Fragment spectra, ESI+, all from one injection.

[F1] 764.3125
113.129 3
131.049 3
137.060 20 C8H9O2+
151.039 51 C8H7O3+
163.076 6 C10H11O2+
167.070 10 C9H11O3+
175.076 5 C11H11O2+
179.071 6 C10H11O3+
181.050 12 C9H9O4+
187.076 5 C12H11O2+
191.070 100 C11H11O3+
203.070 6
205.085 3
209.081 4 C11H13O4+
233.080 4
235.097 5 C13H15O4+
247.097 3
263.092 23 C14H15O5+
309.111 3
325.108 3
327.122 5 C19H19O5+
351.123 4
355.118 16 C20H19O6+
365.139 5 C22H21O5+
369.131 5
383.148 6
387.144 53 C21H23O7+
517.182 5
591.094 3
592.311 3
673.721 3
Annotation: Tentatively COc1cc(C2OC(c3cc(OC)c(OC(CO)C(O)c4ccc(OC5OC(CO)C(O)C(O)C5O)c(OC)c4)c(OC)c3)C3COCC23)ccc1O or a related isomer (C37H46O16, [M+NH4]+). Class: Lignan glycosides. (p = 0.52). Elutes at 5.0 min.

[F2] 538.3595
69.071 14 C5H9+
81.071 19 C6H9+
93.070 19 C7H9+
95.086 19 C7H11+
97.101 5 C7H13+
105.070 6 C8H9+
107.086 11 C8H11+
109.101 23 C8H13+
111.117 8 C8H15+
121.102 50 C9H13+
123.117 19 C9H15+
125.096 8 C8H13O+
133.101 5 C10H13+
135.117 10 C10H15+
137.060 32 C8H9O2+
137.097 6 C9H13O+
137.133 12 C10H17+
139.112 22 C9H15O+
145.101 6 C11H13+
149.097 10 C10H13O+
149.133 9 C11H17+
151.112 15 C10H15O+
153.127 9 C10H17O+
160.936 5
163.075 5 C10H11O2+
163.111 5
167.107 61 C10H15O2+
197.117 7 C11H17O3+
236.120 5
269.227 15 C20H29+
287.236 25
293.248 8 C19H33O2+
305.247 93
323.258 100
341.140 38
359.148 17
Annotation: Ion formula probably C26H52NO10+. This scan alone may not settle the call. (p = 0.75). Elutes at 5.1 min.

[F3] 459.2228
69.071 2
81.071 2
83.050 3
85.029 6 C4H5O2+
95.086 10 C7H11+
105.019 3
105.070 2
107.086 5 C8H11+
109.028 2
109.102 54 C8H13+
119.086 36 C9H11+
121.101 8 C9H13+
123.081 5 C8H11O+
123.117 2
127.039 6 C6H7O3+
133.101 12 C10H13+
135.117 90 C10H15+
137.096 10 C9H13O+
145.050 2
149.132 4
151.112 4
151.148 6 C11H19+
165.164 3
175.148 57 C13H19+
193.159 100 C13H21O+
211.169 94 C13H23O2+
232.069 2
Annotation: Tentatively CC1=CC(=O)CC(C)(C)C1CCC(C)OC1OC(COC(=O)CC(=O)O)C(O)C(O)C1O or a related isomer (C22H34O10, [M+H]+). Class: Fatty Acyls. (p = 0.70). Elutes at 5.1 min.
Candidates for C22H34O10 [M+H]+, with the chance of each: CC1=CC(=O)CC(C)(C)C1CCC(C)OC1OC(COC(=O)CC(=O)O)C(O)C(O)C1O 70%; something else 30%

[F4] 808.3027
91.027 3
93.034 4 C6H5O+
106.042 3
121.065 5 C8H9O+
149.060 9 C9H9O2+
151.039 4
177.055 17 C10H9O3+
181.086 20 C10H13O3+
191.070 21 C11H11O3+
209.081 100 C11H13O4+
219.064 4
401.120 5
Annotation: Ion formula probably C38H50NO18+. This ion alone may not settle the call. (p = 0.78). Elutes at 5.1 min.

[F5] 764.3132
131.049 3
137.060 13 C8H9O2+
147.044 2
151.039 49 C8H7O3+
161.059 2
163.075 4 C10H11O2+
165.054 3
167.070 7 C9H11O3+
175.075 4 C11H11O2+
179.070 7 C10H11O3+
181.050 19 C9H9O4+
189.091 3
191.070 100 C11H11O3+
193.086 2
203.070 3
205.087 5 C12H13O3+
209.081 8 C11H13O4+
217.085 2
219.101 3
223.096 3
231.065 2
233.081 5 C13H13O4+
235.096 5
263.091 28 C14H15O5+
295.097 3
327.123 6 C19H19O5+
337.107 2
355.118 17 C20H19O6+
357.132 4
359.150 3
369.133 6
387.143 69 C21H23O7+
517.186 3
Annotation: Tentatively COc1cc(C2OC(c3cc(OC)c(OC(CO)C(O)c4ccc(OC5OC(CO)C(O)C(O)C5O)c(OC)c4)c(OC)c3)C3COCC23)ccc1O or a related isomer (C37H46O16, [M+NH4]+). Class: Lignan glycosides. (p = 0.52). Elutes at 5.1 min.

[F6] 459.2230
69.071 3
83.050 2
85.029 5 C4H5O2+
95.086 10 C7H11+
105.019 3
107.086 4 C8H11+
109.029 2
109.101 52 C8H13+
119.086 34 C9H11+
121.101 8 C9H13+
123.081 5 C8H11O+
123.117 2
127.039 6 C6H7O3+
133.101 11 C10H13+
135.117 90 C10H15+
137.096 8 C9H13O+
149.132 4 C11H17+
151.112 3
151.148 6 C11H19+
165.164 3
175.148 58 C13H19+
193.159 99 C13H21O+
211.169 100 C13H23O2+
Annotation: Tentatively CC1=CC(=O)CC(C)(C)C1CCC(C)OC1OC(COC(=O)CC(=O)O)C(O)C(O)C1O or a related isomer (C22H34O10, [M+H]+). Class: Fatty Acyls. (p = 0.70). Elutes at 5.1 min.
Candidates for C22H34O10 [M+H]+, with the chance of each: CC1=CC(=O)CC(C)(C)C1CCC(C)OC1OC(COC(=O)CC(=O)O)C(O)C(O)C1O 70%; something else 30%

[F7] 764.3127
131.049 2
137.060 13 C8H9O2+
151.039 47 C8H7O3+
161.060 2
163.076 4 C10H11O2+
165.055 3
167.070 7 C9H11O3+
175.076 3
179.070 7 C10H11O3+
181.050 12 C9H9O4+
189.091 2
191.070 100 C11H11O3+
193.086 2
203.071 5 C12H11O3+
205.086 4 C12H13O3+
209.080 6
219.102 2
233.080 6
235.096 6 C13H15O4+
263.091 26 C14H15O5+
327.122 5 C19H19O5+
337.105 2
351.124 2
355.117 13 C20H19O6+
357.134 3
369.134 6 C21H21O6+
387.144 62 C21H23O7+
517.185 3
Annotation: Tentatively COc1cc(C2OC(c3cc(OC)c(OC(CO)C(O)c4ccc(OC5OC(CO)C(O)C(O)C5O)c(OC)c4)c(OC)c3)C3COCC23)ccc1O or a related isomer (C37H46O16, [M+NH4]+). Class: Lignan glycosides. (p = 0.52). Elutes at 5.1 min.

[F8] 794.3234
93.034 5 C6H5O+
137.060 6 C8H9O2+
143.138 4
149.060 15 C9H9O2+
151.039 24 C8H7O3+
167.071 8 C9H11O3+
177.055 19 C10H9O3+
181.050 8 C9H9O4+
181.086 21 C10H13O3+
190.092 5
191.070 45 C11H11O3+
209.081 100 C11H13O4+
263.091 12 C14H15O5+
290.152 6
319.112 5 C24H15O+
333.200 9
352.795 5
387.141 25
547.306 5 C34H43O6+
704.119 6
746.181 7
Annotation: Tentatively COc1cc(C(O)C(CO)Oc2c(OC)cc(C3OC(c4cc(OC)c(O)c(OC)c4)C4COCC34)cc2OC)ccc1OC1OC(CO)C(O)C(O)C1O or a related isomer (C38H48O17, [M+NH4]+). Class: Lignan glycosides. (p = 0.52). Elutes at 5.1 min.

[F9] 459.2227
69.071 3
85.029 4 C4H5O2+
95.086 10 C7H11+
97.029 2
105.070 2
107.086 3
109.029 2
109.101 54 C8H13+
119.086 34 C9H11+
121.101 8 C9H13+
123.080 5 C8H11O+
123.117 4
127.039 7 C6H7O3+
133.101 12 C10H13+
135.117 94 C10H15+
137.096 10 C9H13O+
145.050 3
149.132 6 C11H17+
151.111 4 C10H15O+
151.148 5 C11H19+
153.127 2
165.163 2
175.148 61 C13H19+
193.159 98 C13H21O+
211.169 100 C13H23O2+
213.039 2
266.985 3
395.175 11
413.186 11
Annotation: Tentatively CC1=CC(=O)CC(C)(C)C1CCC(C)OC1OC(COC(=O)CC(=O)O)C(O)C(O)C1O or a related isomer (C22H34O10, [M+H]+). Class: Fatty Acyls. (p = 0.70). Elutes at 5.1 min.
Candidates for C22H34O10 [M+H]+, with the chance of each: CC1=CC(=O)CC(C)(C)C1CCC(C)OC1OC(COC(=O)CC(=O)O)C(O)C(O)C1O 70%; something else 30%

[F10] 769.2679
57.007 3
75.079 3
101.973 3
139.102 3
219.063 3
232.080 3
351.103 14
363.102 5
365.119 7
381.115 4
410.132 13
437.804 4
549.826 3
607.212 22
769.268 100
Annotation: The ion is C37H46NaO16+. This scan alone may not settle the call. Elutes at 5.1 min.

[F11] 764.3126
137.060 14 C8H9O2+
151.039 47 C8H7O3+
163.075 4
167.070 8 C9H11O3+
175.076 4
179.070 7 C10H11O3+
181.049 15 C9H9O4+
189.091 2
191.070 100 C11H11O3+
193.086 2
203.070 5 C12H11O3+
205.086 4
209.081 6 C11H13O4+
219.102 3
223.097 3
233.080 6
235.097 6 C13H15O4+
263.091 30 C14H15O5+
325.107 2
327.122 6 C19H19O5+
337.107 3
341.139 2
351.123 3
355.117 14
357.135 2
359.151 3
369.134 8 C21H21O6+
387.144 69 C21H23O7+
517.184 2
Annotation: Tentatively COc1cc(C2OC(c3cc(OC)c(OC(CO)C(O)c4ccc(OC5OC(CO)C(O)C(O)C5O)c(OC)c4)c(OC)c3)C3COCC23)ccc1O or a related isomer (C37H46O16, [M+NH4]+). Class: Lignan glycosides. (p = 0.52). Elutes at 5.1 min.

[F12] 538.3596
69.071 9 C5H9+
81.070 17 C6H9+
83.086 4
93.070 16 C7H9+
95.050 4
95.086 19 C7H11+
105.070 4
107.086 7 C8H11+
109.102 13 C8H13+
111.117 6 C8H15+
119.085 4 C9H11+
121.101 51 C9H13+
123.081 4 C8H11O+
123.117 14 C9H15+
125.097 8 C8H13O+
133.102 6 C10H13+
135.117 7 C10H15+
137.097 5 C9H13O+
137.133 7 C10H17+
139.112 21 C9H15O+
147.117 4 C11H15+
149.096 12 C10H13O+
149.132 7 C11H17+
151.112 6 C10H15O+
153.127 6 C10H17O+
155.107 4 C9H15O2+
165.128 4
167.107 58 C10H15O2+
185.117 4
259.242 4
261.222 4
269.227 9 C20H29+
287.237 26 C20H31O+
293.247 12
305.247 79
323.258 100
Annotation: Ion formula probably C26H52NO10+. This scan alone may not settle the call. (p = 0.84). Elutes at 5.1 min.

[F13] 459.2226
69.071 3
81.070 2
95.086 11 C7H11+
97.029 3
105.070 3
107.086 6 C8H11+
109.102 59 C8H13+
119.086 40 C9H11+
121.101 11 C9H13+
123.081 5 C8H11O+
123.117 3
127.039 6 C6H7O3+
133.101 15 C10H13+
135.117 92 C10H15+
137.096 11 C9H13O+
145.050 2
149.132 6 C11H17+
151.148 7 C11H19+
165.164 2
175.148 63 C13H19+
193.159 100 C13H21O+
211.169 100 C13H23O2+
413.183 5 C20H29O9+
Annotation: Tentatively CC1=CC(=O)CC(C)(C)C1CCC(C)OC1OC(COC(=O)CC(=O)O)C(O)C(O)C1O or a related isomer (C22H34O10, [M+H]+). Class: Fatty Acyls. (p = 0.70). Elutes at 5.1 min.
Candidates for C22H34O10 [M+H]+, with the chance of each: CC1=CC(=O)CC(C)(C)C1CCC(C)OC1OC(COC(=O)CC(=O)O)C(O)C(O)C1O 70%; something else 30%

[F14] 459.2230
69.071 4
73.906 4
95.086 11 C7H11+
105.070 4 C8H9+
107.086 6 C8H11+
109.102 59 C8H13+
119.086 39 C9H11+
121.102 7 C9H13+
123.081 6 C8H11O+
123.117 3
127.039 8 C6H7O3+
133.101 13 C10H13+
135.117 98 C10H15+
137.096 11 C9H13O+
151.149 4 C11H19+
165.092 9 C10H13O2+
175.148 56 C13H19+
193.159 91 C13H21O+
194.183 4
211.169 100 C13H23O2+
413.182 4
Annotation: Tentatively CC1=CC(=O)CC(C)(C)C1CCC(C)OC1OC(COC(=O)CC(=O)O)C(O)C(O)C1O or a related isomer (C22H34O10, [M+H]+). Class: Fatty Acyls. (p = 0.70). Elutes at 5.2 min.
Candidates for C22H34O10 [M+H]+, with the chance of each: CC1=CC(=O)CC(C)(C)C1CCC(C)OC1OC(COC(=O)CC(=O)O)C(O)C(O)C1O 70%; something else 30%

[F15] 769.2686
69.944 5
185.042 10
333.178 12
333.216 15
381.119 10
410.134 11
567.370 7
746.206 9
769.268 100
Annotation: The ion is C37H46NaO16+. This scan alone may not settle the call. Elutes at 5.2 min.

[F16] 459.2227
85.029 3
95.086 6 C7H11+
107.086 3
109.102 32 C8H13+
119.086 19 C9H11+
121.101 5 C9H13+
123.081 4 C8H11O+
127.039 5 C6H7O3+
133.101 7 C10H13+
135.117 47 C10H15+
137.096 6 C9H13O+
149.133 3
151.112 2
151.148 5 C11H19+
165.164 2
175.148 36 C13H19+
193.159 50 C13H21O+
211.169 100 C13H23O2+
395.173 3
413.185 8
Annotation: Tentatively CC1=CC(=O)CC(C)(C)C1CCC(C)OC1OC(COC(=O)CC(=O)O)C(O)C(O)C1O or a related isomer (C22H34O10, [M+H]+). (p = 0.70). Elutes at 5.2 min.
Candidates for C22H34O10 [M+H]+, with the chance of each: CC1=CC(=O)CC(C)(C)C1CCC(C)OC1OC(COC(=O)CC(=O)O)C(O)C(O)C1O 70%; something else 30%

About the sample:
Species: Schoenoplectus pungens
Acquired on: Orbitrap Fusion
Material: stem
Setting: botanical garden, adult live plants
Dataset: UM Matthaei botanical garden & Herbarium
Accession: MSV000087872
